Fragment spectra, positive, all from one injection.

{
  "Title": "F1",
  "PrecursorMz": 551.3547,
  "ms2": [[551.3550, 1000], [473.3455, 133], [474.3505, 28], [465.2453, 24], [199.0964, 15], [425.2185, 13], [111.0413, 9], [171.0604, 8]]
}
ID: Fragment formulas: 465.2453 C23H38NaO8+, 425.2185 C20H34NaO8+, 199.0964 C10H15O4+. Best ion formula, uncertain: C29H52NaO8+. Eluted at 8.2 min.

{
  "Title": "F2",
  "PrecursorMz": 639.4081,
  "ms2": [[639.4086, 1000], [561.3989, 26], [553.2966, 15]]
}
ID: [M+Na]+ of C33H60O10; probably Nonoxynol-9, CCCCCCCCCc1ccc(OCCOCCOCCOCCOCCOCCOCCOCCOCCO)cc1 or a near isomer. A better scan would help confirm this. Eluted at 8.2 min.
Chance of each structure for C33H60O10 [M+Na]+: 0.35 Nonoxynol-9, CCCCCCCCCc1ccc(OCCOCCOCCOCCOCCOCCOCCOCCOCCO)cc1; 0.05 CCCCCCCCCc1ccccc1OCCOCCOCCOCCOCCOCCOCCOCCOCCO; 0.60 other

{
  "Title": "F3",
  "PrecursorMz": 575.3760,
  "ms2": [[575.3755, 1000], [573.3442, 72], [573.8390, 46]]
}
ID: Composition C28H56NaO10+; not identified further. This ion alone may not settle the call. Eluted at 8.1 min.

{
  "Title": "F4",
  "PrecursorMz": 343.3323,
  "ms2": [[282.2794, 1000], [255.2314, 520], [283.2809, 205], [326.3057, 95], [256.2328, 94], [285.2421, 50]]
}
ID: Fragments: 326.3057 C20H40NO2+, 282.2794 C18H36NO+, 255.2314 C16H31O2+. Ion C20H43N2O2+, likely [M+H]+ of C20H42N2O2; structure open. Eluted at 7.1 min.
Chance of each structure for C20H42N2O2 [M+H]+: 0.30 N-[2-(2-hydroxyethylamino)ethyl]hexadecanamide, CCCCCCCCCCCCCCCC(=O)NCCNCCO; 0.09 CCCCCCCCCCCCCCCC(=O)N(CCN)CCO (in silico); 0.61 other

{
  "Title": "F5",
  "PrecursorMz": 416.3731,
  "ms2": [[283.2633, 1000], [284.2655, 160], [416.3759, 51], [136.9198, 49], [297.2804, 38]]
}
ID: Best ion formula, uncertain: C24H50NO4+. Likely class: Fatty Acyls. Eluted at 8.1 min.

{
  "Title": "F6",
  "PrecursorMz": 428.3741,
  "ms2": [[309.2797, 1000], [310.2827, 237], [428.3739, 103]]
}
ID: Tentatively CCCCCCCCC=CCCCCCCCC(=O)OCC[N+](C)(CCO)CCO or a related isomer (C25H50NO4, [M]+). Eluted at 7.8 min.
Chance of each structure for C25H50NO4 [M]+: 0.59 CCCCCCCCC=CCCCCCCCC(=O)OCC[N+](C)(CCO)CCO; 0.41 other

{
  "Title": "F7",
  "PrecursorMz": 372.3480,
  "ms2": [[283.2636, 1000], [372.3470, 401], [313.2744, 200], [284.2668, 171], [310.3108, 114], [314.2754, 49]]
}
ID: Assigned ions: 313.2744 C19H37O3+, 283.2636 C18H35O2+. [M]+ of C22H46NO3; probably 2-hexadecanoyloxyethyl-(2-hydroxyethyl)-dimethylazanium, CCCCCCCCCCCCCCCC(=O)OCC[N+](C)(C)CCO or a near isomer. Eluted at 7.8 min.
Chance of each structure for C22H46NO3 [M]+: 0.80 2-hexadecanoyloxyethyl-(2-hydroxyethyl)-dimethylazanium, CCCCCCCCCCCCCCCC(=O)OCC[N+](C)(C)CCO; 0.20 other

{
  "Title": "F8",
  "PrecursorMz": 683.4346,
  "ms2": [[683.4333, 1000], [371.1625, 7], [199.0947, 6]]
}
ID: Tentatively Dereplicator Identification - 26-deoxylaidlomycin, CCC(=O)OC(C(C)C(=O)O)C(C)C1OC2(CCC(C)(C3CCC(C)(C4OC(C5OC(C)(O)C(C)CC5C)CC4C)O3)O2)CC(O)C1C (C37H62O11, [M+H]+). A better scan would help confirm this. Eluted at 8.2 min.
Chance of each structure for C37H62O11 [M+H]+: 0.60 Dereplicator Identification - 26-deoxylaidlomycin, CCC(=O)OC(C(C)C(=O)O)C(C)C1OC2(CCC(C)(C3CCC(C)(C4OC(C5OC(C)(O)C(C)CC5C)CC4C)O3)O2)CC(O)C1C; 0.03 CCC(=O)OC(C(C)C(=O)O)C(C)C1OC2(CCC1C)CCC(C)(C1CCC(C)(C3OC(C4OC(O)(CO)C(C)CC4C)CC3C)O1)O2 (in silico); 0.37 other

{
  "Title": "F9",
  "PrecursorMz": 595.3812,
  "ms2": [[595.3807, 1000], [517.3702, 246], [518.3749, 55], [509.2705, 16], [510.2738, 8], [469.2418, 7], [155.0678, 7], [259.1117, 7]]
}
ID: Best ion formula, uncertain: C33H55O9+. A better scan would help confirm this. Eluted at 8.2 min.

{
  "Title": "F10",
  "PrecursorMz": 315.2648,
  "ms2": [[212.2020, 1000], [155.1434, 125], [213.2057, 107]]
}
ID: Fragment formulas: 212.2020 C13H26NO+, 155.1434 C10H19O+. Tentatively 2-[3-(decanoylamino)propyl-dimethylazaniumyl]acetate, CCCCCCCCCC(=O)NCCC[N+](C)(C)CC(=O)[O-] (C17H34N2O3, [M+H]+). Eluted at 5.1 min.
Chance of each structure for C17H34N2O3 [M+H]+: 0.54 2-[3-(decanoylamino)propyl-dimethylazaniumyl]acetate, CCCCCCCCCC(=O)NCCC[N+](C)(C)CC(=O)[O-]; 0.46 other

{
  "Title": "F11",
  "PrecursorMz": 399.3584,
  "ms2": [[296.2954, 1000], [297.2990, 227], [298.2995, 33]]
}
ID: [M+H]+ of C23H46N2O3; probably pendecamaine, CCCCCCCCCCCCCCCC(=O)NCCC[N+](C)(C)CC(=O)[O-] or a near isomer. Eluted at 7.5 min.
Chance of each structure for C23H46N2O3 [M+H]+: 0.80 pendecamaine, CCCCCCCCCCCCCCCC(=O)NCCC[N+](C)(C)CC(=O)[O-]; 0.20 other

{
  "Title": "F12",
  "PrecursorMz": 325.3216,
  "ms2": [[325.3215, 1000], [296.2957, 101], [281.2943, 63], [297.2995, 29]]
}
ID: Fragments: 296.2957 C19H38NO+, 281.2943 C18H37N2+. Ion C20H41N2O+, likely [M+H]+ of C20H40N2O; structure open. Eluted at 7.3 min.
Chance of each structure for C20H40N2O [M+H]+: 0.44 2-(2-pentadecyl-4,5-dihydroimidazol-1-yl)ethanol, CCCCCCCCCCCCCCCC1=NCCN1CCO; 0.56 other

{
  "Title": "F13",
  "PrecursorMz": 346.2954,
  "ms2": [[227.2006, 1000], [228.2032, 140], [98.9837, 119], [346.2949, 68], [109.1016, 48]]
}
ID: Main product ions: 227.2006 C14H27O2+, 109.1016 C8H13+. Best ion formula, uncertain: C19H40NO4+. Eluted at 6.3 min.

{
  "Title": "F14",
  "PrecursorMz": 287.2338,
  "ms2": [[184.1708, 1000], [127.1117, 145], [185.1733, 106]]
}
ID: Fragment formulas: 184.1708 C11H22NO+, 127.1117 C8H15O+. Likely carboxymethyl-dimethyl-[3-(octanoylamino)propyl]azanium, CCCCCCCC(=O)NCCC[N+](C)(C)CC(=O)[O-] (C15H30N2O3, [M+H]+). Eluted at 4.1 min.
Chance of each structure for C15H30N2O3 [M+H]+: 0.82 carboxymethyl-dimethyl-[3-(octanoylamino)propyl]azanium, CCCCCCCC(=O)NCCC[N+](C)(C)CC(=O)[O-]; 0.18 other

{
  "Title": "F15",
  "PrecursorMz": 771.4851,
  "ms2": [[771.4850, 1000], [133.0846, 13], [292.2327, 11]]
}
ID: Tentatively CCCCCCCCCc1ccc(OCCOCCOCCOCCOCCOCCOCCOCCOCCOCCOCCOCCO)cc1 or a related isomer (C39H72O13, [M+Na]+). This ion alone may not settle the call. Eluted at 8.1 min.

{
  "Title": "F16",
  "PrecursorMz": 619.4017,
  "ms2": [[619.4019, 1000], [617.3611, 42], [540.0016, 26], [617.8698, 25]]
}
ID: Best ion formula, uncertain: C30H60NaO11+. A better scan would help confirm this. Eluted at 8.1 min.

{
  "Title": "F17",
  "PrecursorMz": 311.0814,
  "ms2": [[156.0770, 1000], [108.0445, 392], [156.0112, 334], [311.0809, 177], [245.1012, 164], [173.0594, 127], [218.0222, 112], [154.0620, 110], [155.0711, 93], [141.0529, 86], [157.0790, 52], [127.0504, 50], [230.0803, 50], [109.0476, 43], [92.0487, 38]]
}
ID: Main product ions: 156.0770 C6H10N3O2+, 156.0112 C6H6NO2S+, 108.0445 C6H6NO+. Likely Sulfadimethoxine, COc1cc(NS(=O)(=O)c2ccc(N)cc2)nc(OC)n1 (C12H14N4O4S, [M+H]+). Eluted at 4.4 min.
Chance of each structure for C12H14N4O4S [M+H]+: 0.78 Sulfadimethoxine, COc1cc(NS(=O)(=O)c2ccc(N)cc2)nc(OC)n1; 0.09 sulphamoprine, COc1cc(OC)nc(NS(=O)(=O)c2ccc(N)cc2)n1; 0.05 Sulfadoxine, COc1ncnc(NS(=O)(=O)c2ccc(N)cc2)c1OC; 0.08 other

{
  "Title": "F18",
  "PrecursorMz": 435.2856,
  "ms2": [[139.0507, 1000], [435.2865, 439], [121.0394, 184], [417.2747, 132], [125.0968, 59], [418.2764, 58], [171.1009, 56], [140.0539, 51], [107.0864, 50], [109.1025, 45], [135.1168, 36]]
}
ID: Main product ions: 139.0507 C6H7N2O2+, 121.0394 C6H5N2O+. Ion C24H39N2O5+, likely [M+H]+ of C24H38N2O5; structure open. Eluted at 6.0 min.
Chance of each structure for C24H38N2O5 [M+H]+: 0.11 O=C(O)CCCCCCCCCCCCCCCCC(=O)Nc1ncccc1C(=O)O (in silico); 0.89 other

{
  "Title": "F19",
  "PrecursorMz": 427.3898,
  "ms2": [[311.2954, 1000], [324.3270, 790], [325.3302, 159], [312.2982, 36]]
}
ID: Fragments: 324.3270 C21H42NO+, 311.2954 C20H39O2+. Tentatively carboxymethyl-dimethyl-[3-(octadecanoylamino)propyl]azanium, CCCCCCCCCCCCCCCCCC(=O)NCCC[N+](C)(C)CC(=O)[O-] or a related isomer (C25H50N2O3, [M+H]+). Eluted at 8.3 min.
Chance of each structure for C25H50N2O3 [M+H]+: 0.53 carboxymethyl-dimethyl-[3-(octadecanoylamino)propyl]azanium, CCCCCCCCCCCCCCCCCC(=O)NCCC[N+](C)(C)CC(=O)[O-]; 0.47 other

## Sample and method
Species named by the depositors: Homo sapiens
MS platform: maXis
This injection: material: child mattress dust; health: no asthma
Study: Mattress Dust
